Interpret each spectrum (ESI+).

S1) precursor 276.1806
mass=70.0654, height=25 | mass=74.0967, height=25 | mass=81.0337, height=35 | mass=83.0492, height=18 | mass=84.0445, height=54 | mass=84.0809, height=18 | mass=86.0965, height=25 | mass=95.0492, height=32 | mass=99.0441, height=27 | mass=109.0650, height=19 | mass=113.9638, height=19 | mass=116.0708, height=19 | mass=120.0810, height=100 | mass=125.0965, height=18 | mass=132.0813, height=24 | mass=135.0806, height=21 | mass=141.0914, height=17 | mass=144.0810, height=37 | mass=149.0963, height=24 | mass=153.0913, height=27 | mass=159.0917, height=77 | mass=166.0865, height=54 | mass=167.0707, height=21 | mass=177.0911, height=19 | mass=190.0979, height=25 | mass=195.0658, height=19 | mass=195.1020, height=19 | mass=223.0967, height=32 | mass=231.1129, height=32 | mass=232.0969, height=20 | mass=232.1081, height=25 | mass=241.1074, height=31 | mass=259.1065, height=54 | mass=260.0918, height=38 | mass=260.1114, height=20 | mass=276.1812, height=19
A weak lead: CAR 6:0;O, C13H25NO5, [M+H]+. A better scan would help confirm this. Estimated probability 0.58. Observed at 1.2 min.
Annotated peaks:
- 276.1812 C13H26NO5+ (precursor)
- 195.1020 C11H15O3+ loss of C2H11NO2
- 177.0911 C11H13O2+ loss of C2H13NO3
- 149.0963 C10H13O+
- 144.0810 C10H10N+
- 141.0914 C8H13O2+
- 135.0806 C9H11O+
- 132.0813 C9H10N+
- 125.0965 C8H13O+
- 120.0810 C8H10N+
- 116.0708 C5H10NO2+
- 109.0650 C7H9O+
- 99.0441 C5H7O2+
- 95.0492 C6H7O+
- 86.0965 C5H12N+
- 84.0809 C5H10N+
- 84.0445 C4H6NO+
- 83.0492 C5H7O+
- 81.0337 C5H5O+
- 74.0967 C4H12N+
- 70.0654 C4H8N+

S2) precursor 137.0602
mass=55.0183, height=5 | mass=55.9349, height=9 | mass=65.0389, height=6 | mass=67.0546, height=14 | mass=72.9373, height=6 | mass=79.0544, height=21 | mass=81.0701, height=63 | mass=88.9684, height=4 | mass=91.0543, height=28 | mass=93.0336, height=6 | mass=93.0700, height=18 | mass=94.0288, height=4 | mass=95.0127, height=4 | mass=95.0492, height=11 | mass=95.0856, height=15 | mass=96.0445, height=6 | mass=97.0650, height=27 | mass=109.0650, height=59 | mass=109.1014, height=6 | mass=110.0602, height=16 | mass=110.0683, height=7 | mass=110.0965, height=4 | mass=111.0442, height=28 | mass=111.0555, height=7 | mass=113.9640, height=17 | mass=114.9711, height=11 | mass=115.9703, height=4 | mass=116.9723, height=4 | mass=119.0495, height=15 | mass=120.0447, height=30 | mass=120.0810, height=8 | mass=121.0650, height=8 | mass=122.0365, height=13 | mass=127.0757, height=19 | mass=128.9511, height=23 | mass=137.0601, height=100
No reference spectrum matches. No confident formula. Mass differences fit H2O to 119.0495, CO to 109.0650, CO2 to 93.0700, CH2O2 to 91.0543. Low-mass fragments fit 121.0650 C8H9O+, 111.0442 C6H7O2+, 109.0650 C7H9O+, 97.0650 C6H9O+, 96.0445 C5H6NO+, 95.0492 C6H7O+, 95.0127 C5H3O2+, 94.0288 C5H4NO+, 93.0700 C7H9+, 93.0336 C6H5O+, 91.0543 C7H7+, 81.0701 C6H9+, 79.0544 C6H7+, 67.0546 C5H7+, 65.0389 C5H5+, 55.0183 C3H3O+. Observed at 1.3 min.

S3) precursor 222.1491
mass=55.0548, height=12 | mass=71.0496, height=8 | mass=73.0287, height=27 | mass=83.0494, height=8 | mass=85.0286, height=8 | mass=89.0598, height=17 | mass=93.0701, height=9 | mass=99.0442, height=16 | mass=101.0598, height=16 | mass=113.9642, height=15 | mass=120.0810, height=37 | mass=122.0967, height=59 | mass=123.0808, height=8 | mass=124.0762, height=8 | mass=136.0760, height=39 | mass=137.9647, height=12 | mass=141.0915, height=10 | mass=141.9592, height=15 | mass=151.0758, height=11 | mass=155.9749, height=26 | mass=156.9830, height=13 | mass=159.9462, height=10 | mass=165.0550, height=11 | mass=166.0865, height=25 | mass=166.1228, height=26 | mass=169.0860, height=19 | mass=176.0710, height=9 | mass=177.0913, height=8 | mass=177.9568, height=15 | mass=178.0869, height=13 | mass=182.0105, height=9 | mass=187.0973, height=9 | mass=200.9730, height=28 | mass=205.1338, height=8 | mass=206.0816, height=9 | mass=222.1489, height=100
Ion formula probably C13H20NO2+. Estimated probability 0.77. Observed at 1.2 min.
Annotated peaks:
- 222.1489 C13H20NO2+ (precursor)
- 178.0869 C10H12NO2+ loss of C3H8
- 177.0913 C11H13O2+ loss of C2H7N
- 166.1228 C10H16NO+ loss of C3H4O
- 166.0865 C9H12NO2+ loss of C4H8
- 151.0758 C9H11O2+ loss of C4H9N
- 141.0915 C8H13O2+ loss of C5H7N
- 136.0760 C8H10NO+ loss of C5H10O
- 124.0762 C7H10NO+ loss of C6H10O
- 123.0808 C8H11O+ loss of C5H9NO
- 122.0967 C8H12N+
- 120.0810 C8H10N+
- 101.0598 C5H9O2+
- 99.0442 C5H7O2+
- 93.0701 C7H9+
- 85.0286 C4H5O2+
- 83.0494 C5H7O+
- 73.0287 C3H5O2+
- 71.0496 C4H7O+
- 55.0548 C4H7+

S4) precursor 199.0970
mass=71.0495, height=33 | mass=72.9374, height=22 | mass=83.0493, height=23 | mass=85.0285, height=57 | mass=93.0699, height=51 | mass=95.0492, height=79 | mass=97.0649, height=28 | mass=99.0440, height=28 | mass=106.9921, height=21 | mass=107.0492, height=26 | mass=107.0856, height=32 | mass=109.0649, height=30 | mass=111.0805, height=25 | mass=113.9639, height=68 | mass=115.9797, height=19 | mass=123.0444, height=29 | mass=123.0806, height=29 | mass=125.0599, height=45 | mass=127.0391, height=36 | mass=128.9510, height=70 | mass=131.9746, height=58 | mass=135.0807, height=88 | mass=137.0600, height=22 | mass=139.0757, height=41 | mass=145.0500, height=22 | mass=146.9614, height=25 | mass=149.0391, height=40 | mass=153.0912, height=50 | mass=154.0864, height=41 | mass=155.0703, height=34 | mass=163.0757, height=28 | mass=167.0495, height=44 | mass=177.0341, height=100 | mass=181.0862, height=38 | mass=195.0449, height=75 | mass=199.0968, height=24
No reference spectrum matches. No confident formula. Mass differences fit H2O to 181.0862, CH2O2 to 153.0912, C2H4O2 to 139.0757, CH2O2 + H2O to 135.0807. Low-mass fragments fit 155.0703 C8H11O3+, 154.0864 C8H12NO2+, 145.0500 C6H9O4+, 139.0757 C8H11O2+, 137.0600 C8H9O2+, 135.0807 C9H11O+, 127.0391 C6H7O3+, 125.0599 C7H9O2+, 123.0806 C8H11O+, 123.0444 C7H7O2+, 111.0805 C7H11O+, 109.0649 C7H9O+, 107.0856 C8H11+, 107.0492 C7H7O+, 99.0440 C5H7O2+, 97.0649 C6H9O+, 95.0492 C6H7O+, 93.0699 C7H9+, 85.0285 C4H5O2+, 83.0493 C5H7O+, 71.0495 C4H7O+. Observed at 1.2 min.

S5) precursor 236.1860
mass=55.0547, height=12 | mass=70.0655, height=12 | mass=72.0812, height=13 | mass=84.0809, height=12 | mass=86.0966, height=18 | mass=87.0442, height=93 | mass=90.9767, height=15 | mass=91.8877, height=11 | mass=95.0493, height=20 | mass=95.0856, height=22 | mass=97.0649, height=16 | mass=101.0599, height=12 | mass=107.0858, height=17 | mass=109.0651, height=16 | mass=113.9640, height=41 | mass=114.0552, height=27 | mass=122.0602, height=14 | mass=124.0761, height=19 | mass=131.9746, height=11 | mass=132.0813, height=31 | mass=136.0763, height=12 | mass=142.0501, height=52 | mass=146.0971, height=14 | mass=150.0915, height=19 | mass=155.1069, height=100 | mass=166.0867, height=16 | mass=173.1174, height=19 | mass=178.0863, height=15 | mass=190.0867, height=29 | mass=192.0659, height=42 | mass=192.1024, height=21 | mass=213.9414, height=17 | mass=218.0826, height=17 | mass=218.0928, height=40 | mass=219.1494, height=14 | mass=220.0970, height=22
Ion formula probably C11H26NO4+. A better scan would help confirm this. Observed at 1.3 min.

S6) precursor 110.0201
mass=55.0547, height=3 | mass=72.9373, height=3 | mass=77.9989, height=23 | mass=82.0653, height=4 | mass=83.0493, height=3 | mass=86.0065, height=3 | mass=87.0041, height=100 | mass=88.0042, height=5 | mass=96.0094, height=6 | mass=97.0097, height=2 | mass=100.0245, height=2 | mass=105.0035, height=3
Probably not a sample metabolite as such: magnesium adduct ion, MgC2H4N3O+. A better scan would help confirm this. Estimated probability 0.89. Observed at 1.2 min.

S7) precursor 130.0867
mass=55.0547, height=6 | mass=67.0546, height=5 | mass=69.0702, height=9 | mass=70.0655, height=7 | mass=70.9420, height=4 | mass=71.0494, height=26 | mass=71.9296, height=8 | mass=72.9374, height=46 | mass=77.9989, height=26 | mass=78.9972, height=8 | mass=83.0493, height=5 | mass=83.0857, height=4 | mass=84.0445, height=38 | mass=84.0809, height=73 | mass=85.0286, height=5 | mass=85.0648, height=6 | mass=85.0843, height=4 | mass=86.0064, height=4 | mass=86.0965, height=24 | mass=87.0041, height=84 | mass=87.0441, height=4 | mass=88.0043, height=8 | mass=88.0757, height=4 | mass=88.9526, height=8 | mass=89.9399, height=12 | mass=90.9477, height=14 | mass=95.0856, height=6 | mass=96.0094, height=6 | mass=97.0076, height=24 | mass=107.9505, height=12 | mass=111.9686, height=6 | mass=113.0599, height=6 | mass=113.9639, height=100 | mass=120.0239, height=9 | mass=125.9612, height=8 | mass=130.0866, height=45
C6H12NO2+; most likely C6H11NO2 as [M+H]+. No structure assigned. Much of the strong signal is not assigned to this ion. Observed at 1.3 min.

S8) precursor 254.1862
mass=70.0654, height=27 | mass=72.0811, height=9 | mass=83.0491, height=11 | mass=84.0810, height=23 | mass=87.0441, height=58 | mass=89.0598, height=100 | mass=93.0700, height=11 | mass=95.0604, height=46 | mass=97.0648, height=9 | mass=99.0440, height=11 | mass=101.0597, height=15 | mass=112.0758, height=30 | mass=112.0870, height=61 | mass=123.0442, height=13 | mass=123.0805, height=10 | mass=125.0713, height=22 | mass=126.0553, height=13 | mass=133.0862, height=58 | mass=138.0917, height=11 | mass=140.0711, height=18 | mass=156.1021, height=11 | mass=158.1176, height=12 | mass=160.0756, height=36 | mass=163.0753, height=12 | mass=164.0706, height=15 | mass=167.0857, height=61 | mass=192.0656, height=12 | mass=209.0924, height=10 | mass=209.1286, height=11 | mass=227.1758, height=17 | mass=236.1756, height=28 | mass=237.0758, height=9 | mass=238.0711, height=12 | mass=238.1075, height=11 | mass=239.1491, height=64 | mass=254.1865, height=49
C13H24N3O2+; most likely C13H23N3O2 as [M+H]+. No structure assigned. A better scan would help confirm this. Estimated probability 0.80. Observed at 1.2 min.
Annotated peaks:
- 254.1865 C13H24N3O2+ (precursor)
- 236.1756 C13H22N3O+ loss of H2O
- 227.1758 C12H23N2O2+ loss of HCN
- 209.1286 C11H17N2O2+ loss of C2H7N
- 158.1176 C8H16NO2+ loss of C5H8N2
- 156.1021 C8H14NO2+ loss of C5H10N2
- 140.0711 C7H10NO2+
- 138.0917 C8H12NO+
- 126.0553 C6H8NO2+
- 125.0713 C6H9N2O+
- 123.0805 C8H11O+
- 123.0442 C7H7O2+
- 112.0870 C5H10N3+
- 112.0758 C6H10NO+
- 101.0597 C5H9O2+
- 99.0440 C5H7O2+
- 95.0604 C5H7N2+
- 93.0700 C7H9+
- 87.0441 C4H7O2+
- 84.0810 C5H10N+
- 83.0491 C5H7O+
- 72.0811 C4H10N+
- 70.0654 C4H8N+

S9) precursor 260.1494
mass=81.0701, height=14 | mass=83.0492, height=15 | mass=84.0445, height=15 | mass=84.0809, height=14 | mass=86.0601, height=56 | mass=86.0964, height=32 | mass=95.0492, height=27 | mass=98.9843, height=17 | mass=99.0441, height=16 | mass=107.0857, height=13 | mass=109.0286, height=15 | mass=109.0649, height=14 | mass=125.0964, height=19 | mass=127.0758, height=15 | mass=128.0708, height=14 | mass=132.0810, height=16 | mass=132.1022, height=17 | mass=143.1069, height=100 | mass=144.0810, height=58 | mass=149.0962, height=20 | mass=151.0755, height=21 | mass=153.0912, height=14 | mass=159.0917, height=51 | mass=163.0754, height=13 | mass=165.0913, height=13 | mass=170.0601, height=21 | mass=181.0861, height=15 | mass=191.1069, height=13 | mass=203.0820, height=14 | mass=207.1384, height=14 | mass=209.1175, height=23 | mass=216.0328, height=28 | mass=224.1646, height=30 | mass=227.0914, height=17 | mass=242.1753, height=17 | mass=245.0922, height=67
Ion formula probably C12H22NO5+. Estimated probability 0.59. Observed at 1.2 min.
Annotated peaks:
- 181.0861 C10H13O3+ loss of C2H9NO2
- 165.0913 C10H13O2+ loss of C2H9NO3
- 163.0754 C10H11O2+ loss of C2H11NO3
- 153.0912 C9H13O2+
- 151.0755 C9H11O2+
- 149.0962 C10H13O+
- 144.0810 C10H10N+
- 143.1069 C8H15O2+
- 132.1022 C6H14NO2+
- 132.0810 C9H10N+
- 128.0708 C6H10NO2+
- 127.0758 C7H11O2+
- 125.0964 C8H13O+
- 109.0649 C7H9O+
- 109.0286 C6H5O2+
- 107.0857 C8H11+
- 99.0441 C5H7O2+
- 95.0492 C6H7O+
- 86.0964 C5H12N+
- 86.0601 C4H8NO+
- 84.0809 C5H10N+
- 84.0445 C4H6NO+
- 83.0492 C5H7O+
- 81.0701 C6H9+

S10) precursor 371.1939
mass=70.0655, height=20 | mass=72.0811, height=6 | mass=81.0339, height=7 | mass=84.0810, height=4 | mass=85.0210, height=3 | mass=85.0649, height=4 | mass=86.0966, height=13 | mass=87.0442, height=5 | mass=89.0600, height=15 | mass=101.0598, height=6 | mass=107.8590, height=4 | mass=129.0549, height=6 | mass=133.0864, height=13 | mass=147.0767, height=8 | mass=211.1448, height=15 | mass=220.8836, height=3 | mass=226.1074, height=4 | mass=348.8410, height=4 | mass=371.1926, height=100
Ion formula probably C16H27N4O6+. A better scan would help confirm this. Estimated probability 0.69. Observed at 1.2 min.
Annotated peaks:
- 371.1926 C16H27N4O6+ (precursor)
- 226.1074 C11H16NO4+
- 211.1448 C11H19N2O2+
- 147.0767 C5H11N2O3+
- 133.0864 C6H13O3+
- 129.0549 C6H9O3+
- 101.0598 C5H9O2+
- 89.0600 C4H9O2+
- 87.0442 C4H7O2+
- 86.0966 C5H12N+
- 85.0649 C5H9O+
- 84.0810 C5H10N+
- 81.0339 C5H5O+
- 72.0811 C4H10N+
- 70.0655 C4H8N+

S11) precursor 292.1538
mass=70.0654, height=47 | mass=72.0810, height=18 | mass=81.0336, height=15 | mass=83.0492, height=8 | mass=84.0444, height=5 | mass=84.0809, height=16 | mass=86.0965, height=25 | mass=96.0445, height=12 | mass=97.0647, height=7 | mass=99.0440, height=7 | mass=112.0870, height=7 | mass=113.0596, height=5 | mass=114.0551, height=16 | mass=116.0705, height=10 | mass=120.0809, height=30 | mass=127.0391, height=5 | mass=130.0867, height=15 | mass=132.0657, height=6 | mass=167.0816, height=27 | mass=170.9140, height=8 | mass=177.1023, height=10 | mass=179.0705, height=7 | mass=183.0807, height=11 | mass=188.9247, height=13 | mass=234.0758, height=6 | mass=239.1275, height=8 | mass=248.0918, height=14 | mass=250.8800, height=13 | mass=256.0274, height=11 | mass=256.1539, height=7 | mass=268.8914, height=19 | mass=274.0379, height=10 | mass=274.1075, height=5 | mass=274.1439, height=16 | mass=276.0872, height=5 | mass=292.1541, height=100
Ion formula probably C16H22NO4+. Estimated probability 0.83. Observed at 1.1 min.
Annotated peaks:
- 292.1541 C16H22NO4+ (precursor)
- 274.1439 C16H20NO3+ loss of H2O
- 248.0918 C13H14NO4+ loss of C3H8
- 239.1275 C13H19O4+ loss of C3H3N
- 234.0758 C12H12NO4+ loss of C4H10
- 183.0807 C13H11O+
- 179.0705 C10H11O3+
- 132.0657 C5H10NO3+
- 130.0867 C6H12NO2+
- 127.0391 C6H7O3+
- 120.0809 C8H10N+
- 116.0705 C5H10NO2+
- 114.0551 C5H8NO2+
- 113.0596 C6H9O2+
- 99.0440 C5H7O2+
- 97.0647 C6H9O+
- 96.0445 C5H6NO+
- 86.0965 C5H12N+
- 84.0809 C5H10N+
- 84.0444 C4H6NO+
- 83.0492 C5H7O+
- 81.0336 C5H5O+
- 72.0810 C4H10N+
- 70.0654 C4H8N+

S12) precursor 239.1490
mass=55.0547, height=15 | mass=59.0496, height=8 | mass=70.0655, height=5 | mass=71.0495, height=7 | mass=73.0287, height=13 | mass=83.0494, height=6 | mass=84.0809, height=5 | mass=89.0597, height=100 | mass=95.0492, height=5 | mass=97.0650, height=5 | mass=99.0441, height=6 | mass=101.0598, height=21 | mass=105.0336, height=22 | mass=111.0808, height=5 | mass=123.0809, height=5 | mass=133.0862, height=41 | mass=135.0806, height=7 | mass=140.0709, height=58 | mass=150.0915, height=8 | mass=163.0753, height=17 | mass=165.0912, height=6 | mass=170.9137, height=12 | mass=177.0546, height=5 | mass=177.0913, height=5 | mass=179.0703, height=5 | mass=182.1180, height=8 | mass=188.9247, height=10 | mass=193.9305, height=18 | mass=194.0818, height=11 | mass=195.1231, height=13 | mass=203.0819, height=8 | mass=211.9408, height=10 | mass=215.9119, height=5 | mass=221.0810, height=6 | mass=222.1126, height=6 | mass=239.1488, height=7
C10H23O6+; most likely C10H22O6 as [M+H]+. No structure assigned. Estimated probability 0.82. Observed at 1.2 min.
Chance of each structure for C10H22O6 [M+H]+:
- 42% pentaethylene glycol, OCCOCCOCCOCCOCCO
- 5% 1,2,5,6-tetramethoxyhexane-3,4-diol, COCC(OC)C(O)C(O)C(COC)OC
- 53% not listed
Annotated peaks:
- 239.1488 C10H23O6+ (precursor)
- 195.1231 C8H19O5+ loss of C2H4O
- 135.0806 C9H11O+
- 133.0862 C6H13O3+
- 123.0809 C8H11O+
- 111.0808 C7H11O+
- 105.0336 C7H5O+
- 101.0598 C5H9O2+
- 99.0441 C5H7O2+
- 97.0650 C6H9O+
- 95.0492 C6H7O+
- 89.0597 C4H9O2+
- 83.0494 C5H7O+
- 73.0287 C3H5O2+
- 71.0495 C4H7O+
- 59.0496 C3H7O+
- 55.0547 C4H7+

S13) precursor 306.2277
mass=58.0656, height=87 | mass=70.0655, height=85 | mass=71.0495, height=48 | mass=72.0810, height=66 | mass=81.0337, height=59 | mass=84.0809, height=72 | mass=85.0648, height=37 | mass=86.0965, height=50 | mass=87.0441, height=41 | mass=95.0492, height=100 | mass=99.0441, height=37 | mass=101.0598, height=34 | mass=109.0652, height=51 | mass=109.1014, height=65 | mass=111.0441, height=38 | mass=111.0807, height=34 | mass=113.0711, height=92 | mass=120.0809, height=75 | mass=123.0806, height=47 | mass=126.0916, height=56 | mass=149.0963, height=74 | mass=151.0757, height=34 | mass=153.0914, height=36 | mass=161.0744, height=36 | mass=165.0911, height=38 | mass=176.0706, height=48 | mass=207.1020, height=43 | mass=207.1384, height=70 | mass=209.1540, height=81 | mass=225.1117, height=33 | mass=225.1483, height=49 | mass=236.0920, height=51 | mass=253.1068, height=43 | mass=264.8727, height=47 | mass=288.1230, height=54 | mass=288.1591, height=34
Ion formula probably C15H32NO5+. Estimated probability 0.57. Observed at 1.2 min.
Annotated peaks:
- 225.1483 C13H21O3+ loss of C2H11NO2
- 209.1540 C13H21O2+ loss of C2H11NO3
- 207.1384 C13H19O2+ loss of C2H13NO3
- 165.0911 C10H13O2+
- 153.0914 C9H13O2+
- 151.0757 C9H11O2+
- 149.0963 C10H13O+
- 126.0916 C7H12NO+
- 123.0806 C8H11O+
- 120.0809 C8H10N+
- 111.0807 C7H11O+
- 111.0441 C6H7O2+
- 109.1014 C8H13+
- 109.0652 C7H9O+
- 101.0598 C5H9O2+
- 99.0441 C5H7O2+
- 95.0492 C6H7O+
- 87.0441 C4H7O2+
- 86.0965 C5H12N+
- 85.0648 C5H9O+
- 84.0809 C5H10N+
- 81.0337 C5H5O+
- 72.0810 C4H10N+
- 71.0495 C4H7O+
- 70.0655 C4H8N+
- 58.0656 C3H8N+

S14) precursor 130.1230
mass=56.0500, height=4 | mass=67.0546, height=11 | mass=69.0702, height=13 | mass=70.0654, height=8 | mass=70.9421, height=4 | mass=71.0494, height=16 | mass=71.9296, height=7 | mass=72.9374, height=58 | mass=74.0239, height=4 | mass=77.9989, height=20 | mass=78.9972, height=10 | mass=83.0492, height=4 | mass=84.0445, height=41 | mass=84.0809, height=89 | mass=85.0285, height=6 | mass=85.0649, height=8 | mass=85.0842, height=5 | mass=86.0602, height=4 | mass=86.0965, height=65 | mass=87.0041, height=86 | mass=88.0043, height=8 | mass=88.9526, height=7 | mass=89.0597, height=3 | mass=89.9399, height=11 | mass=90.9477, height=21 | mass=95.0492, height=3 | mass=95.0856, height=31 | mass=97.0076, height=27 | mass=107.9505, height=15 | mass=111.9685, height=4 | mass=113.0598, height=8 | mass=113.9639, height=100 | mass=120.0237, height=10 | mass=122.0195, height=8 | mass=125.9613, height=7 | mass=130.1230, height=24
Ion formula probably C7H16NO+. Much of the strong signal is not assigned to this ion. Observed at 1.2 min.

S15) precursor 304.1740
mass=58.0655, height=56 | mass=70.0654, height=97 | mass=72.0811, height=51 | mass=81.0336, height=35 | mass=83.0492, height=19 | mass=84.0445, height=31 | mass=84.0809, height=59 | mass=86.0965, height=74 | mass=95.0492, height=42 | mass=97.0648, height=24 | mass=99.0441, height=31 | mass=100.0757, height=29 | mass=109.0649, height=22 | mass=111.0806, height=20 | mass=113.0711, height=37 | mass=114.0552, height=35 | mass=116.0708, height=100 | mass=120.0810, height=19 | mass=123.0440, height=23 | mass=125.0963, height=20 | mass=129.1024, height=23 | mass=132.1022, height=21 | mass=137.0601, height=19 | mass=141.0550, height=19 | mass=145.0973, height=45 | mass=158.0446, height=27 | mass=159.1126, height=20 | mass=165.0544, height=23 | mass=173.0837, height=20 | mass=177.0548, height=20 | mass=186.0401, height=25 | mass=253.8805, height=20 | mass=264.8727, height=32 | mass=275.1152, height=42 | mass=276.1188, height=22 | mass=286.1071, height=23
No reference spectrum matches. No confident formula. Low-mass fragments fit 145.0973 C6H13N2O2+, 141.0550 C7H9O3+, 132.1022 C6H14NO2+, 129.1024 C6H13N2O+, 125.0963 C8H13O+, 120.0810 C8H10N+, 116.0708 C5H10NO2+, 114.0552 C5H8NO2+, 113.0711 C5H9N2O+, 111.0806 C7H11O+, 109.0649 C7H9O+, 100.0757 C5H10NO+, 99.0441 C5H7O2+, 97.0648 C6H9O+, 95.0492 C6H7O+, 86.0965 C5H12N+, 84.0809 C5H10N+, 84.0445 C4H6NO+, 83.0492 C5H7O+, 81.0336 C5H5O+, 72.0811 C4H10N+, 70.0654 C4H8N+, 58.0655 C3H8N+. Observed at 1.1 min.

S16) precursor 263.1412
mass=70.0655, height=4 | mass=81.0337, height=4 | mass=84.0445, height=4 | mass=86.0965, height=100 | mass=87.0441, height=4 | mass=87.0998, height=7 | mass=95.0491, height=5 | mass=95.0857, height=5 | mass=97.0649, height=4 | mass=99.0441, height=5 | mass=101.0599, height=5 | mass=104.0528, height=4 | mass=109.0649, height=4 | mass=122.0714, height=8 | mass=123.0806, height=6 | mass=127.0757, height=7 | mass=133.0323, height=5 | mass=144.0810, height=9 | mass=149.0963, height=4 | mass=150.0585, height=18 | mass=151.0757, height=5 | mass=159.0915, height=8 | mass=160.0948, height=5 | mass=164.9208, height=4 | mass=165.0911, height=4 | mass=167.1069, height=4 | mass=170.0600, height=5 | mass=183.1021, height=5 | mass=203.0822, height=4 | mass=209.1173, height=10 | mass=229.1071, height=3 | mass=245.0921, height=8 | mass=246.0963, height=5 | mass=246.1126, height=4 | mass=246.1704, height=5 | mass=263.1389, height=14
Tentatively Leu-met, CSCCC(NC(=O)C(N)CC(C)C)C(=O)O or a related isomer (C11H22N2O3S, [M+H]+). Likely class: Carboxylic acids and derivatives. Estimated probability 0.68. Observed at 1.3 min.
Chance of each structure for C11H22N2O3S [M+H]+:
- 36% Leu-met, CSCCC(NC(=O)C(N)CC(C)C)C(=O)O
- 6% H-Ile-Met-OH, CCC(C)C(N)C(=O)NC(CCSC)C(=O)O
- 58% not listed
Annotated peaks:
- 183.1021 C10H15O3+ loss of CH8N2S
- 159.0915 C10H11N2+
- 151.0757 C9H11O2+
- 150.0585 C5H12NO2S+
- 144.0810 C10H10N+
- 133.0323 C5H9O2S+
- 127.0757 C7H11O2+
- 123.0806 C8H11O+
- 104.0528 C4H10NS+
- 101.0599 C5H9O2+
- 99.0441 C5H7O2+
- 95.0857 C7H11+
- 95.0491 C6H7O+
- 87.0441 C4H7O2+
- 86.0965 C5H12N+
- 84.0445 C4H6NO+
- 70.0655 C4H8N+

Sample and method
Organism: Homo sapiens
MS platform: Q Exactive
Study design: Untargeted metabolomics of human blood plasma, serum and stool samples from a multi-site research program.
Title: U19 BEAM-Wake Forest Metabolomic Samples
